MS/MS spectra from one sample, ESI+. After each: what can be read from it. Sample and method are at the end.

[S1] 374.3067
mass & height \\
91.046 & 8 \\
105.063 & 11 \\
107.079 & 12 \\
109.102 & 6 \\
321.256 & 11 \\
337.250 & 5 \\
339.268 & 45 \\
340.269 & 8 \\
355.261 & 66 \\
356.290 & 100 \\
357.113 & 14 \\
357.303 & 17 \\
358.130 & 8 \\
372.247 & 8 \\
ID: Composition C24H40NO2+; not identified further. This ion alone may not settle the call. Some main peaks are unassigned, so the spectrum may be mixed. RT = 1062 s

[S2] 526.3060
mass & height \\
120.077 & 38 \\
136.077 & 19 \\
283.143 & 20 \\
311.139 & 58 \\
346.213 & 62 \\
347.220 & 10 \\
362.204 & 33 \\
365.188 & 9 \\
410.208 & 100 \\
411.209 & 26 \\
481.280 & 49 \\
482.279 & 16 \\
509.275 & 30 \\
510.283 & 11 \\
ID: Losses from the precursor: NH3 to 509.275, CH3NO to 481.280. No formula scored well. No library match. RT = 1020 s

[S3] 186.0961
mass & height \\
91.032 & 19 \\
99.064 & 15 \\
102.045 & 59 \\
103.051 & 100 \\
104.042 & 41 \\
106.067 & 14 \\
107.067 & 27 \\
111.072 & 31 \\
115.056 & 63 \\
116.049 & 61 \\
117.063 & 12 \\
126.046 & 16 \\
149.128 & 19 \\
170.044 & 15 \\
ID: No formula scored well. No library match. RT = 1047 s

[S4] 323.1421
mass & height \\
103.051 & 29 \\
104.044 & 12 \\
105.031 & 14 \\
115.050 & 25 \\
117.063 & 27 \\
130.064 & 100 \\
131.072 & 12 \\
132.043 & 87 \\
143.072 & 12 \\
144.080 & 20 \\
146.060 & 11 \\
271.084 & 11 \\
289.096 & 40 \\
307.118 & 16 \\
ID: Tentative formulas, best first: C19H19N2O3+ 0.18. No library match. RT = 1047 s

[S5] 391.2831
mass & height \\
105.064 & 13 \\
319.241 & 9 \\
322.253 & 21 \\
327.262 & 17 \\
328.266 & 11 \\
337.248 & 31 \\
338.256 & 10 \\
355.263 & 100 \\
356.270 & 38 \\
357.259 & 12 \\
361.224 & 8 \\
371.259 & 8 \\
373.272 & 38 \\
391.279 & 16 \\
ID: Ion formula probably C24H39O4+. RT = 1050 s.
Peak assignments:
373.272 C24H37O3+
355.263 C24H35O2+
319.241 C24H31+

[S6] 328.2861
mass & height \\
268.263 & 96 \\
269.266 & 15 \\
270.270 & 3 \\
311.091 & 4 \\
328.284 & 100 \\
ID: Losses from the precursor: C2H4O2 to 268.263. Tentative formulas, best first: C19H38NO3+ 0.52. If right, neutral C19H37NO3, [M+H]+. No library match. RT = 1025 s

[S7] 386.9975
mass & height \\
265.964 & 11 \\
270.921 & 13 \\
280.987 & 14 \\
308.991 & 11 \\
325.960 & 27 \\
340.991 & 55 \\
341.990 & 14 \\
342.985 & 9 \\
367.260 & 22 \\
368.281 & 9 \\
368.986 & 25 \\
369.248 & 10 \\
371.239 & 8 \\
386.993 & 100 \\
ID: Losses from the precursor: H2O to 368.986, CH2O2 to 340.991. Tentative formulas, best first: C15H11BrF3N2O2+ 0.51. If right, neutral C15H10BrF3N2O2, [M+H]+. Under C15H11BrF3N2O2+: assigned ions: 368.986 C15H9BrF3N2O+, 340.991 C14H9BrF3N2+, 325.960 C13H7BrF2NO2+, 308.991 C14H11BrFO2+. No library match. RT = 1053 s

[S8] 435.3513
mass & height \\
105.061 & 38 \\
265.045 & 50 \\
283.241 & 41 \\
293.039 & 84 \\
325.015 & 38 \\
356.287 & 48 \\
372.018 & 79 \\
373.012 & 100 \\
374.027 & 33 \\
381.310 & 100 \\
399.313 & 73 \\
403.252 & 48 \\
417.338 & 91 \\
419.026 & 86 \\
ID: Losses from the precursor: H2O to 417.338. No formula scored well. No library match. RT = 1056 s

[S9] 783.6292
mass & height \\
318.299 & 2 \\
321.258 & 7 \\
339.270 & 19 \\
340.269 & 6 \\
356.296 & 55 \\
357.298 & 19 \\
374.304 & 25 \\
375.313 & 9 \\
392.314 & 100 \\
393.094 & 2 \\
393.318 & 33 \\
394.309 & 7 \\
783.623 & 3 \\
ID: Ion formula probably C48H83N2O6+. RT = 1062 s.
Peak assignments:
783.623 C48H83N2O6+ (precursor)
392.314 C24H42NO3+
375.313 C21H43O5+
374.304 C24H40NO2+
356.296 C24H38NO+
339.270 C24H35O+
321.258 C24H33+

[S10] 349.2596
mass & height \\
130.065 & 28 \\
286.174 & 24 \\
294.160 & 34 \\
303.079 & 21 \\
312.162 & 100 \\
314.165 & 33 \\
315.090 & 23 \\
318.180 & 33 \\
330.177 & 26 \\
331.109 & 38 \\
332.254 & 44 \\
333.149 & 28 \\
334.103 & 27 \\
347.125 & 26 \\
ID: No formula scored well. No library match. RT = 1049 s

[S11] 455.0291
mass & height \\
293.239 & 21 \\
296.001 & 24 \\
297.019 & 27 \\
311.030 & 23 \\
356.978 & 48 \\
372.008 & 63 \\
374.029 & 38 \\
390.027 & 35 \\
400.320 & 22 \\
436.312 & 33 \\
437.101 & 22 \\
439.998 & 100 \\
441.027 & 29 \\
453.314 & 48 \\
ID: No formula scored well. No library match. RT = 1053 s

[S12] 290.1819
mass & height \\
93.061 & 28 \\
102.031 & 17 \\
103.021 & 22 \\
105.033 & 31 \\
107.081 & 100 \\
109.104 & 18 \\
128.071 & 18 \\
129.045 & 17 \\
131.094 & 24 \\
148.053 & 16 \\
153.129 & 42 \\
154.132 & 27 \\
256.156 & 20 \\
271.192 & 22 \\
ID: Low-mass fragments fit 153.129 C10H17O+. No formula scored well. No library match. RT = 1026 s

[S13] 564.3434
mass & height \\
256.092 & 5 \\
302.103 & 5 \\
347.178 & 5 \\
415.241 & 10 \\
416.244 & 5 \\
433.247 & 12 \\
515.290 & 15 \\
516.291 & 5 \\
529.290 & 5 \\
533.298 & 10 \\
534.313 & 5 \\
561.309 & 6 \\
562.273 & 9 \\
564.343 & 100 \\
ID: Losses from the precursor: CH5N to 533.298. Tentative formulas, best first: C33H46N3O5+ 0.10. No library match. RT = 1035 s

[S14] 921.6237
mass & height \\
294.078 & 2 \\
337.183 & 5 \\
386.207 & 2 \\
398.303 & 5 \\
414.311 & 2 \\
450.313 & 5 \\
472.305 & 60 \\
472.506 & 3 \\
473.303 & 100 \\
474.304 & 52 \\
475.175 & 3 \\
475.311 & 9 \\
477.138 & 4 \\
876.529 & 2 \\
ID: Ion formula probably C52H86N2NaO10+. RT = 1039 s

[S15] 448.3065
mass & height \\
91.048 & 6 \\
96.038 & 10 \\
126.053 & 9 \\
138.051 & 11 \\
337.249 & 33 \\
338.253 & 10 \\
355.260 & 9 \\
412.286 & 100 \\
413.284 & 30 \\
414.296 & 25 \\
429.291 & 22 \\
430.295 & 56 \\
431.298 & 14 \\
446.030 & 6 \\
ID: Composition C26H42NO5+; not identified further. Likely class: Steroids and steroid derivatives. This scan alone may not settle the call. RT = 1032 s.
Peak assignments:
430.295 C26H40NO4+
412.286 C26H38NO3+

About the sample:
Listed for the study as a whole: Salinispora, Pseudomonas stutzeri, Pseudomonas plecoglossicida, Bacillus velezensis
Acquired on: micrOTOF-Q II
Preparation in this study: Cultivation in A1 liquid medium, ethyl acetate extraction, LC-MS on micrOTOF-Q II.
Material: culture extract
Extract: ethyl acetate
Medium: A1 liquid medium
Data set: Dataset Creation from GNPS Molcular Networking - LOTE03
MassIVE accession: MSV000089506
